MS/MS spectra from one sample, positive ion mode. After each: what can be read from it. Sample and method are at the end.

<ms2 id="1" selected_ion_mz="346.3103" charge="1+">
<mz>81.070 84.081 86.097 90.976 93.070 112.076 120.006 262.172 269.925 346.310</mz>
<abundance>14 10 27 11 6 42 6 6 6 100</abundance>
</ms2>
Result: Ion formula C23H40NO+; adduct and structure open. Class: Piperidines. Retention 745 s.
Fragment ions: m/z 81.070 C6H9+; m/z 84.081 C5H10N+; m/z 86.097 C5H12N+; m/z 93.070 C7H9+; m/z 112.076 C6H10NO+; m/z 346.310 precursor

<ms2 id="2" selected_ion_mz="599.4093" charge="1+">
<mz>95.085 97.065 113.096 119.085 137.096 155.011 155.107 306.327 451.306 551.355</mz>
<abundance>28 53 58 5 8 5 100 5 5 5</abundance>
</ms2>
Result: Ion formula probably C40H55O4+. Retention 746 s.
Fragment ions: m/z 95.085 C7H11+; m/z 97.065 C6H9O+; m/z 113.096 C7H13O+; m/z 119.085 C9H11+; m/z 137.096 C9H13O+; m/z 155.107 C9H15O2+

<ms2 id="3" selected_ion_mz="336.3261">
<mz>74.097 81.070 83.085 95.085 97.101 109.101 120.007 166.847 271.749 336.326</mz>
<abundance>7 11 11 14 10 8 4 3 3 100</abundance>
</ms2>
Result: A weak lead: FA 18:2 amide of isobutylamine, C22H41NO, [M+H]+. Retention 748 s.
Fragment ions: m/z 74.097 C4H12N+; m/z 81.070 C6H9+; m/z 83.085 C6H11+; m/z 95.085 C7H11+; m/z 97.101 C7H13+; m/z 109.101 C8H13+; m/z 336.326 precursor

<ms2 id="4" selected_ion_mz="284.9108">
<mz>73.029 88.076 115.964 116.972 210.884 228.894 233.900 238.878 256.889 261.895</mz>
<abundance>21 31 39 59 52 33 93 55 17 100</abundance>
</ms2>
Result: Likely inorganic or metal-containing ion. Retention 753 s.

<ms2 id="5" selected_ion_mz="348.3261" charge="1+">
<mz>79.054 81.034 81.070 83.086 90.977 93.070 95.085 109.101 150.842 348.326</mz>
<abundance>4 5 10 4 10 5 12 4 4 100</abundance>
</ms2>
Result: Ion formula probably C23H42NO+. Retention 755 s.
Fragment ions: m/z 79.054 C6H7+; m/z 81.034 C5H5O+; m/z 81.070 C6H9+; m/z 83.086 C6H11+; m/z 93.070 C7H9+; m/z 95.085 C7H11+; m/z 109.101 C8H13+; m/z 348.326 precursor

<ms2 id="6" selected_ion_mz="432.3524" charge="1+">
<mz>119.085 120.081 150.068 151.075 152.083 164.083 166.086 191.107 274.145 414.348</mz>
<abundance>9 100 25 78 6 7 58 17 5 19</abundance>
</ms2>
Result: By mass alone: 151.075 C9H11O2+, 120.081 C8H10N+, 119.085 C9H11+. Often a marker: 120.081 (phenylalanine immonium); isomers are possible. Retention 757 s.

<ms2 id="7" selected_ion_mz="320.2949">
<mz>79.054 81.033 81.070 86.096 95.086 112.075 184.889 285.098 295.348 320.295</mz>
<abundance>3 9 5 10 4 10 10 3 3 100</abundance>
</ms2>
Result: Ion formula C21H38NO+; adduct and structure open. Retention 758 s.
Fragment ions: m/z 79.054 C6H7+; m/z 81.033 C5H5O+; m/z 81.070 C6H9+; m/z 86.096 C5H12N+; m/z 95.086 C7H11+; m/z 112.075 C6H10NO+; m/z 320.295 precursor

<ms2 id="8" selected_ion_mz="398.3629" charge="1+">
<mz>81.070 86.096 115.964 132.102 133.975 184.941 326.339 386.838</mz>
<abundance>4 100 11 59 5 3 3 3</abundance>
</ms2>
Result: [M+H]+ of C24H47NO3; a weak lead is 4-methyl-2-(octadecanoylamino)pentanoic acid, CCCCCCCCCCCCCCCCCC(=O)NC(CC(C)C)C(=O)O or something close to it. Retention 758 s.
Fragment ions: m/z 86.096 C5H12N+; m/z 132.102 C6H14NO2+
Ranked candidates for C24H47NO3 [M+H]+: 4-methyl-2-(octadecanoylamino)pentanoic acid, CCCCCCCCCCCCCCCCCC(=O)NC(CC(C)C)C(=O)O 0.54; none of these 0.46

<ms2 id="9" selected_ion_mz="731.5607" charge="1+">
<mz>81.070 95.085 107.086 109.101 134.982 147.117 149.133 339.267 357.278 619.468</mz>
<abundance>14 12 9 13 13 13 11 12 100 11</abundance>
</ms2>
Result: By mass alone: 149.133 C11H17+, 147.117 C11H15+, 109.101 C8H13+, 107.086 C8H11+, 95.085 C7H11+, 81.070 C6H9+. Retention 768 s.

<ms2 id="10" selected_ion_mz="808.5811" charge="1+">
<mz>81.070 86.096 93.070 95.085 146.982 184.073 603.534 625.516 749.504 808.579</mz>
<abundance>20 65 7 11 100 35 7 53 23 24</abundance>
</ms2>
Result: C44H84NNaO8P+; most likely C44H84NO8P as [M+Na]+. No structure assigned. Retention 770 s.
Fragment ions: m/z 81.070 C6H9+; m/z 86.096 C5H12N+; m/z 93.070 C7H9+; m/z 95.085 C7H11+; m/z 146.982 C2H5NaO4P+; m/z 603.534 C39H71O4+; m/z 808.579 precursor

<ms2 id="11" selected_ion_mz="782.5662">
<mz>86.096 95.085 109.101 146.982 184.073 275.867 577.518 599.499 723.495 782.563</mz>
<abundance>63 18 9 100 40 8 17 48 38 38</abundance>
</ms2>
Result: Probably PC 34:1, C42H82NO8P, as [M+Na]+. Retention 770 s.
Fragment ions: m/z 86.096 C5H12N+; m/z 95.085 C7H11+; m/z 109.101 C8H13+; m/z 146.982 C2H5NaO4P+; m/z 723.495 C39H73NaO8P+ (loss of C3H9N); m/z 782.563 precursor

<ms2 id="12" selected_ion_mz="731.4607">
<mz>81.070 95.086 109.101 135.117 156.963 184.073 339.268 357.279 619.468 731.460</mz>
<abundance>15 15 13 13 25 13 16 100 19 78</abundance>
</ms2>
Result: By mass alone: 135.117 C10H15+, 109.101 C8H13+, 95.086 C7H11+, 81.070 C6H9+. Retention 771 s.

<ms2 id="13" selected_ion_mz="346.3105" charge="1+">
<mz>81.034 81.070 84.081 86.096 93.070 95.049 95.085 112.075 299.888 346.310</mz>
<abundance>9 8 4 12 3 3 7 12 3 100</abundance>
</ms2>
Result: C23H40NO+; most likely C23H39NO as [M+H]+. No structure assigned. Retention 774 s.
Fragment ions: m/z 81.034 C5H5O+; m/z 81.070 C6H9+; m/z 84.081 C5H10N+; m/z 86.096 C5H12N+; m/z 93.070 C7H9+; m/z 95.049 C6H7O+; m/z 95.085 C7H11+; m/z 112.075 C6H10NO+; m/z 346.310 precursor

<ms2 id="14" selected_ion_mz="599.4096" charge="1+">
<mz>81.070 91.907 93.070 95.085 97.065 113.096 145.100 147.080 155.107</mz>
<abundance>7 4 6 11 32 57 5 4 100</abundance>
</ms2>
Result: Ion formula probably C40H55O4+. Retention 777 s.
Fragment ions: m/z 81.070 C6H9+; m/z 93.070 C7H9+; m/z 95.085 C7H11+; m/z 97.065 C6H9O+; m/z 113.096 C7H13O+; m/z 145.100 C11H13+; m/z 155.107 C9H15O2+

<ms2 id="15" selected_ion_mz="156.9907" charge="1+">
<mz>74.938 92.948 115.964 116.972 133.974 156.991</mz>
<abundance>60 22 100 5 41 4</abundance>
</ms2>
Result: Likely inorganic or metal-containing ion. Retention 783 s.

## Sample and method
Organisms in the study include: Homo sapiens, Solanum lycopersicum
Mass spectrometer: Q Exactive
Sample: material: mixture of extracts; group: mixture percent fecal 1_fecal 2_tomato_serum: 0_50_0_50; method: C18-polar chromatography, positive mode, Q Exactive; extract: 70/30 methanol/water, SPE
Dataset: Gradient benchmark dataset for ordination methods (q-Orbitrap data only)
